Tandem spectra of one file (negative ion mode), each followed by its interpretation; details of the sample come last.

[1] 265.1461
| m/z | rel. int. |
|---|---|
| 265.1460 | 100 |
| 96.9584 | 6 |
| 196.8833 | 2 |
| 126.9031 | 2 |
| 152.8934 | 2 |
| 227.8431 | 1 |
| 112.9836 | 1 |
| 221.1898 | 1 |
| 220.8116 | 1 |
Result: Likely inorganic or metal-containing ion. (p = 0.80). RT = 706 s CE 25.

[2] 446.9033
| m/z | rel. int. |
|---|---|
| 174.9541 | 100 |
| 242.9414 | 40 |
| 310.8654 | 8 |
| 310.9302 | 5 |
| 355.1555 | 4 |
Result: Likely inorganic or metal-containing ion. (p = 0.80). RT = 706 s CE 25.

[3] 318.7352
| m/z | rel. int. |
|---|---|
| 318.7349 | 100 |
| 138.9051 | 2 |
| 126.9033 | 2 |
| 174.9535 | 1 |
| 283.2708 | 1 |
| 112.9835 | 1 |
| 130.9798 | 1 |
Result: Likely inorganic or metal-containing ion. (p = 0.80). RT = 707 s CE 25.

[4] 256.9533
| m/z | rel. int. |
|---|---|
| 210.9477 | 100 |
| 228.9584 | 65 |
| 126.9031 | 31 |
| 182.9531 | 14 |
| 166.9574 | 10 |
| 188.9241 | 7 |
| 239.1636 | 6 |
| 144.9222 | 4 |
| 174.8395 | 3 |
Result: Likely inorganic or metal-containing ion. (p = 0.80). RT = 707 s CE 25.

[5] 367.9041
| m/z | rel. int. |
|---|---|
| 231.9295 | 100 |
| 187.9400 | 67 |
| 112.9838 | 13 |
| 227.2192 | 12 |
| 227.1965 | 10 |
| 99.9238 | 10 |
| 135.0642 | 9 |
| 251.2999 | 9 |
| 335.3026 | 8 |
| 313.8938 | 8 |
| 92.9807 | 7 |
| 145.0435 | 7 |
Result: Likely inorganic or metal-containing ion. (p = 0.80). RT = 707 s CE 25.

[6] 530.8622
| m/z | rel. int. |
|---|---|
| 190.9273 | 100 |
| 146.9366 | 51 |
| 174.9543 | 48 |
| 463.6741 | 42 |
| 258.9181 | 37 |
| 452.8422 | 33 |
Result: Likely inorganic or metal-containing ion. (p = 0.80). RT = 707 s CE 25.

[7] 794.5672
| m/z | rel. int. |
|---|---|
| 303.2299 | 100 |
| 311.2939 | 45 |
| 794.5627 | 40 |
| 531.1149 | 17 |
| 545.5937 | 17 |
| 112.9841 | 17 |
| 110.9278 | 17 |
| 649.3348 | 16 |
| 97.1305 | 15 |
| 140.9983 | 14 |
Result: Likely the lipid PE 40:4 (C45H82NO8P, [M-H]-). (p = 0.81). RT = 707 s CE 25.

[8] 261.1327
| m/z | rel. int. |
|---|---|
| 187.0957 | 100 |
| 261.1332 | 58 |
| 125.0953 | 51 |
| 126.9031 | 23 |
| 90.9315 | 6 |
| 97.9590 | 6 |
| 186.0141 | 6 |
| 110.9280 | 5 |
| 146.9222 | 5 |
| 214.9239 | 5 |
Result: Ion formula probably C12H21O6-. This spectrum alone may not be enough to confirm it. (p = 0.56). RT = 707 s CE 25.

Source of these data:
Organism or sample type: Mus musculus
MS platform: Thermo Q Exactive Plus Orbitrap
Sample metadata: treatment: high-fat diet; genotype: LBP overexpression knock-in (LBP KI/KI); material: liver; method: negative mode, reversed phase C18; time: 16 weeks; chromatography: Reversed phase; ACQUITY UPLC CSH C18 (100 x 2.1mm,1.7um)
Study: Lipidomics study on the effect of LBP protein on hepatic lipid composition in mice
